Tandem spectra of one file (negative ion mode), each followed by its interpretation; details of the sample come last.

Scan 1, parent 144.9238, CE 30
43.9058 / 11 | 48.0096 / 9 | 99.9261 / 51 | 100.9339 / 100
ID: Reads as inorganic or metal-containing ion. Estimated probability 0.65. Retention 5.1 min.

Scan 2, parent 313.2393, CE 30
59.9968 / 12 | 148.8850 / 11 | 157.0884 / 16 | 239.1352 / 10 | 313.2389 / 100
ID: Ion formula probably C18H33O4-. Retention 5.1 min.

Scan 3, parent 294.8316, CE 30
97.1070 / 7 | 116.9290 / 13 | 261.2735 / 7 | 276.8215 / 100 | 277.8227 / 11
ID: Reads as inorganic or metal-containing ion. Estimated probability 0.80. Retention 5.1 min.

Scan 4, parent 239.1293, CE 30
53.0210 / 9 | 57.0394 / 8 | 91.8852 / 9 | 116.9292 / 26 | 125.0961 / 8 | 154.0640 / 32 C8H10O3-• | 194.9070 / 31 | 195.1398 / 100 C12H19O2- (loss of CO2)
ID: Ion formula probably C13H19O4-. Estimated probability 0.78. Retention 5.1 min.
Possible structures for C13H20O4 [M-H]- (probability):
13% spiro[5.5]undecane-3,3-dicarboxylic acid, O=C(O)C1(C(=O)O)CCC2(CCCCC2)CC1
6% CC(C)CC(=O)C1=C(O)C(CC(C)C)OC1=O
5% 2,2-dicyclopentylpropanedioic acid, O=C(O)C(C(=O)O)(C1CCCC1)C1CCCC1
76% none of these

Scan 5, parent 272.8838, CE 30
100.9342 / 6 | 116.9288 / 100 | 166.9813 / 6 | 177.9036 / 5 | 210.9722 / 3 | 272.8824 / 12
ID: Reads as inorganic or metal-containing ion. Estimated probability 0.80. Retention 5.1 min.

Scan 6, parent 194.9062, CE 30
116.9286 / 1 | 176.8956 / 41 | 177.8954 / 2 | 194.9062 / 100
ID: Reads as inorganic or metal-containing ion. Estimated probability 0.80. Retention 5.1 min.

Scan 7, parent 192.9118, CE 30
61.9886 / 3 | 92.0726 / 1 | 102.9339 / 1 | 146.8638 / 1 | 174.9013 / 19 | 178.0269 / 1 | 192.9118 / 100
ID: Reads as inorganic or metal-containing ion. Estimated probability 0.80. Retention 5.1 min.

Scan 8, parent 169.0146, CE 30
125.0249 / 100 C6H5O3- (loss of CO2) | 132.8681 / 13 | 134.8664 / 41 | 169.0148 / 56 C7H5O5- precursor
ID: [M-H]- of C7H6O5; best candidate, uncertain: Gallic acid, O=C(O)c1cc(O)c(O)c(O)c1. Estimated probability 0.52. Retention 5.2 min.
Possible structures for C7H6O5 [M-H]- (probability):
52% Gallic acid, O=C(O)c1cc(O)c(O)c(O)c1
8% Phloroglucinol carboxylic acid, O=C(O)c1c(O)cc(O)cc1O
40% none of these

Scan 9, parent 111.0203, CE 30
41.9986 / 32 CNO- (loss of C3H3NO) | 71.0590 / 11 | 101.1069 / 12 | 111.0202 / 100 C4H3N2O2- precursor
ID: C4H3N2O2-; most likely C4H4N2O2 as [M-H]-. No structure assigned. Estimated probability 0.83. Retention 5.1 min.
Possible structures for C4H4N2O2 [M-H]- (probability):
43% Uracil, O=c1cc[nH]c(=O)[nH]1
4% 4-methylidenepyrazolidine-3,5-dione, C=C1C(=O)NNC1=O
53% none of these

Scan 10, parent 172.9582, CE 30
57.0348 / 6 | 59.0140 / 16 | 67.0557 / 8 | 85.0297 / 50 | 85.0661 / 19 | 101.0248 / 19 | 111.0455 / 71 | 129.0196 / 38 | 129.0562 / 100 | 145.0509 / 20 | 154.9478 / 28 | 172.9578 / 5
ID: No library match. Formula: undetermined. The spectrum may be mixed. Retention 5.1 min.

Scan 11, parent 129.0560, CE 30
59.0141 / 80 C2H3O2- (loss of C4H6O) | 74.0524 / 26 | 129.0560 / 100 C6H9O3- precursor
ID: Ion formula C6H9O3-; adduct and structure open. A better scan would help confirm this. Estimated probability 0.98. Retention 5.1 min.

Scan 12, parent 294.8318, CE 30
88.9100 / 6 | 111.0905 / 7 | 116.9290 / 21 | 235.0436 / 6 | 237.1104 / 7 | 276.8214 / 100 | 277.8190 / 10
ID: Reads as inorganic or metal-containing ion. Estimated probability 0.80. Retention 5.2 min.

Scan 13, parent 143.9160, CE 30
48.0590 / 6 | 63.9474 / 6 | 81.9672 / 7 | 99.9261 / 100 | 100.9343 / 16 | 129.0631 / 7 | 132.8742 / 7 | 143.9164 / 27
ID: Reads as inorganic or metal-containing ion. Estimated probability 0.65. Retention 5.1 min.

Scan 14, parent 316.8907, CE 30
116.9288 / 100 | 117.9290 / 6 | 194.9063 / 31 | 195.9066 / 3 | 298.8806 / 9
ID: Reads as inorganic or metal-containing ion. Estimated probability 0.80. Retention 5.1 min.

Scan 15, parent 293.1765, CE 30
59.9871 / 12 | 130.9455 / 13 | 138.1736 / 14 | 150.9593 / 15 | 193.0527 / 14 | 220.1475 / 26 C14H20O2-• | 221.1550 / 100 C14H21O2- (loss of C3H4O2) | 236.1059 / 79 C13H16O4-• | 256.2839 / 18 | 274.8266 / 18
ID: Ion formula C17H25O4-; adduct and structure open. A better scan would help confirm this. Estimated probability 0.98. Retention 5.1 min.

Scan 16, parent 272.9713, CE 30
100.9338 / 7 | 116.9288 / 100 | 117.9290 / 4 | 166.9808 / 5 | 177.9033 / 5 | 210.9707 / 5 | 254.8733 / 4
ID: Reads as inorganic or metal-containing ion. Estimated probability 0.80. The spectrum may be mixed. Retention 5.2 min.

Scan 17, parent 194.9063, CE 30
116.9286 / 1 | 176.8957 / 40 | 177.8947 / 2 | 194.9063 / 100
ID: Reads as inorganic or metal-containing ion. Estimated probability 0.80. Retention 5.2 min.

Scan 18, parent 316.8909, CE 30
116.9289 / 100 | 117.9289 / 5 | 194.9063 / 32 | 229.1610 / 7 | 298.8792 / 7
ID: Reads as inorganic or metal-containing ion. Estimated probability 0.80. Retention 5.2 min.

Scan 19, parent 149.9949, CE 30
41.9987 / 91 | 106.0052 / 78 C4N3O- (loss of CO2) | 121.9997 / 29 C4N3O2- (loss of CO) | 149.9954 / 100 C5N3O3- precursor
ID: C5N3O3-; most likely C5HN3O3 as [M-H]-. No structure assigned. Estimated probability 0.82. Retention 5.2 min.
Possible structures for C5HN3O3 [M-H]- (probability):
16% [1,3]oxazolo[5,4-d]pyrimidine-2,5-dione, O=C1N=CC2=NC(=O)OC2=N1
6% pyrrolo[3,4-d]imidazole-2,4,6-trione, O=c1nc2c(=O)[nH]c(=O)c-2n1
78% none of these

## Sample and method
Organism or sample type: Thermus thermophilus
Mass spectrometer: Thermo Orbitrap Exploris 120
Preparation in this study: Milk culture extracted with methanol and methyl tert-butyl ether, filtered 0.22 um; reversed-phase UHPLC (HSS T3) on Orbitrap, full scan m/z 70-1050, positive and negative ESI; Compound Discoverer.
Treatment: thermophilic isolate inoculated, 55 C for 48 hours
Strain: isolate AR1
Method: negative ion mode
Material: sterilized milk culture
Group: thermophile
Title: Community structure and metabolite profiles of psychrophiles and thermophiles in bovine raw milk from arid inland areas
